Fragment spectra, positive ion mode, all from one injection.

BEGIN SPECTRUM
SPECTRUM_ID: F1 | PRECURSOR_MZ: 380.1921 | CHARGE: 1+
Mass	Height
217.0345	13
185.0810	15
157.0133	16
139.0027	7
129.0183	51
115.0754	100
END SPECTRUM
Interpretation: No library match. Formula: undetermined. Fragments with one fitting formula: 157.0133 C6H5O5+, 129.0183 C5H5O4+, 115.0754 C6H11O2+. Retention 7.0 min.

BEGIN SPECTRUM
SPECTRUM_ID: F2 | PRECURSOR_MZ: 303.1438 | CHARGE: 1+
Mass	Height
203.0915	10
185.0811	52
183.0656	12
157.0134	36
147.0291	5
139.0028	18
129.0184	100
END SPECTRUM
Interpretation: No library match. Formula: undetermined. Fragments with one fitting formula: 157.0134 C6H5O5+, 147.0291 C5H7O5+, 129.0184 C5H5O4+. Retention 7.0 min.

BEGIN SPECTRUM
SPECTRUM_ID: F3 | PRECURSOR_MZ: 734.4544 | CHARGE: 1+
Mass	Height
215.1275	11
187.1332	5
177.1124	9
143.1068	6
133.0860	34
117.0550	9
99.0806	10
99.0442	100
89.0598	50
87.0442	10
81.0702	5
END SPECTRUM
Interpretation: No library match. Formula: undetermined. Fragments with one fitting formula: 143.1068 C8H15O2+, 133.0860 C6H13O3+, 117.0550 C5H9O3+, 99.0806 C6H11O+, 99.0442 C5H7O2+, 89.0598 C4H9O2+, 87.0442 C4H7O2+, 81.0702 C6H9+. Retention 7.0 min.

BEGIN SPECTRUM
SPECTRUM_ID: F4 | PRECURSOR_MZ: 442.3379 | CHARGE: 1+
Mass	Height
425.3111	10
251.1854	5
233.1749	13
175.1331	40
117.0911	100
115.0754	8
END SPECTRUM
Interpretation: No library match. Formula: undetermined. Fragments with one fitting formula: 117.0911 C6H13O2+, 115.0754 C6H11O2+. Retention 7.0 min.

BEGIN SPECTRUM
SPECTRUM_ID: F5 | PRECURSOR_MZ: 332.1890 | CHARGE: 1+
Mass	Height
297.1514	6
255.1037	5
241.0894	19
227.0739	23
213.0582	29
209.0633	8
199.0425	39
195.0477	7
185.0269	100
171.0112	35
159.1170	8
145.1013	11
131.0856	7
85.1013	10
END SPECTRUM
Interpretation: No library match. Formula: undetermined. Fragments with one fitting formula: 159.1170 C12H15+, 145.1013 C11H13+, 131.0856 C10H11+, 85.1013 C6H13+. Retention 7.0 min.

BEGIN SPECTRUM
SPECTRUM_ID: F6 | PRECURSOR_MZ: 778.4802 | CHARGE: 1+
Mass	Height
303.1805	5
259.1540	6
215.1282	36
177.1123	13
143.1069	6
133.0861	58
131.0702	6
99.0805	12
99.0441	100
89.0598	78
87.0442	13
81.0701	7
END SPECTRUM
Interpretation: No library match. Formula: undetermined. Fragments with one fitting formula: 143.1069 C8H15O2+, 133.0861 C6H13O3+, 131.0702 C6H11O3+, 99.0805 C6H11O+, 99.0441 C5H7O2+, 89.0598 C4H9O2+, 87.0442 C4H7O2+, 81.0701 C6H9+. Retention 7.0 min.

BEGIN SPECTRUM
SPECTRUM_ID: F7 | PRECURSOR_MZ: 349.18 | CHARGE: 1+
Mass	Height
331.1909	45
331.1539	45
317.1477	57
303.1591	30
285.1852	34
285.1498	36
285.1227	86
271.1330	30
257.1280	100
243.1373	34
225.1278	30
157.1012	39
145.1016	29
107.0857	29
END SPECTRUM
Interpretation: Probably not a sample metabolite as such: calcium adduct ion, CaC17H29N2O3+. Estimated probability 0.54. Retention 7.1 min.

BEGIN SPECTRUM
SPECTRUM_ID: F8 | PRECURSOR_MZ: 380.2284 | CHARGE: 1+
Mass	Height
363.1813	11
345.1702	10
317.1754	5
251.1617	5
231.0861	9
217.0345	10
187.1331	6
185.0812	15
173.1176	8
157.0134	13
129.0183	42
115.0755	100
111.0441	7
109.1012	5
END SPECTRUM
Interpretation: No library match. Formula: undetermined. Fragments with one fitting formula: 173.1176 C9H17O3+, 157.0134 C6H5O5+, 129.0183 C5H5O4+, 115.0755 C6H11O2+, 111.0441 C6H7O2+, 109.1012 C8H13+. Retention 7.1 min.

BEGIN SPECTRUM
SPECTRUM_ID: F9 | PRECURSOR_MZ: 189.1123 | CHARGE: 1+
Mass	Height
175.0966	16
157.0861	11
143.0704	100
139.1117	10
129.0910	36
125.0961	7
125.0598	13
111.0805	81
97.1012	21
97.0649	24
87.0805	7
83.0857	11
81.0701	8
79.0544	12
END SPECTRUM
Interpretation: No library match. Formula: undetermined. Fragments with one fitting formula: 157.0861 C8H13O3+, 143.0704 C7H11O3+, 139.1117 C9H15O+, 129.0910 C7H13O2+, 125.0961 C8H13O+, 111.0805 C7H11O+, 97.1012 C7H13+, 97.0649 C6H9O+, 87.0805 C5H11O+, 83.0857 C6H11+, 81.0701 C6H9+. Retention 7.1 min.

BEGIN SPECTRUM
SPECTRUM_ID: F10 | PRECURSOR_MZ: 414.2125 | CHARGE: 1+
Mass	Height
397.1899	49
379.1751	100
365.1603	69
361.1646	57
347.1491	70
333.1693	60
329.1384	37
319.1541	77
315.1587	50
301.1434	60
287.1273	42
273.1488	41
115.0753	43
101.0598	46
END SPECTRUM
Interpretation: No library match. Formula: undetermined. Fragments with one fitting formula: 115.0753 C6H11O2+, 101.0598 C5H9O2+. Retention 7.1 min.

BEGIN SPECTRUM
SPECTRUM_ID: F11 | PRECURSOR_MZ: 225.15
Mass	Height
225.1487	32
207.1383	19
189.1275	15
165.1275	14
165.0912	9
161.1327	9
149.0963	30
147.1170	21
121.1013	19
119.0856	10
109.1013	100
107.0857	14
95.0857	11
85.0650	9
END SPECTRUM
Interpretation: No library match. Formula: undetermined. Fragments with one fitting formula: 165.1275 C11H17O+, 165.0912 C10H13O2+, 161.1327 C12H17+, 149.0963 C10H13O+, 147.1170 C11H15+, 121.1013 C9H13+, 119.0856 C9H11+, 109.1013 C8H13+, 107.0857 C8H11+, 95.0857 C7H11+, 85.0650 C5H9O+. Retention 7.1 min.

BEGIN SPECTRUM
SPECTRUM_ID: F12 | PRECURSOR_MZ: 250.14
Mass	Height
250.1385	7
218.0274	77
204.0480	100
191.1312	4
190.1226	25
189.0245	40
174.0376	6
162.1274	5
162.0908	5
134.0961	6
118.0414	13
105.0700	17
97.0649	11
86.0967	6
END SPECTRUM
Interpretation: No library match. Formula: undetermined. Fragments with one fitting formula: 97.0649 C6H9O+, 86.0967 C5H12N+. Retention 7.1 min.

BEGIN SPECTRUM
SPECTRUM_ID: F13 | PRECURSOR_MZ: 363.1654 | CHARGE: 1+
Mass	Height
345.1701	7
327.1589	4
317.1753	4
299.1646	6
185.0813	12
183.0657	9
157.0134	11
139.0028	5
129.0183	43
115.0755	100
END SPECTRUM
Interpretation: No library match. Formula: undetermined. Fragments with one fitting formula: 157.0134 C6H5O5+, 129.0183 C5H5O4+, 115.0755 C6H11O2+. Retention 7.1 min.

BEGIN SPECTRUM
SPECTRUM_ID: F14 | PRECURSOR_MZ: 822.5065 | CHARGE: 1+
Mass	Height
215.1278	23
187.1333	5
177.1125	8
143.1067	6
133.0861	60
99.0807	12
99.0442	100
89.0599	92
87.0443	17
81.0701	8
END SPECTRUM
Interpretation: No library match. Formula: undetermined. Fragments with one fitting formula: 143.1067 C8H15O2+, 133.0861 C6H13O3+, 99.0807 C6H11O+, 99.0442 C5H7O2+, 89.0599 C4H9O2+, 87.0443 C4H7O2+, 81.0701 C6H9+. Retention 7.1 min.

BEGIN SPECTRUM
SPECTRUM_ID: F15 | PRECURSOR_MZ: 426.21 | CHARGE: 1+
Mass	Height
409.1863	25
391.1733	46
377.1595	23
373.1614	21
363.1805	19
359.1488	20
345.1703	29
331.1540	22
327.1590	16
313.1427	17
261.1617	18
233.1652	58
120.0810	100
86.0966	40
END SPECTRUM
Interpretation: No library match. Formula: undetermined. Fragments with one fitting formula: 120.0810 C8H10N+, 86.0966 C5H12N+. Retention 7.1 min.

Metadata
Source given for the study: environmental samples
Acquired on: Q Exactive
Extract: solid-phase extraction (PPL)
Material: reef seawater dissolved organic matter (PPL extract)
Setting: coral reef, Moorea
Title: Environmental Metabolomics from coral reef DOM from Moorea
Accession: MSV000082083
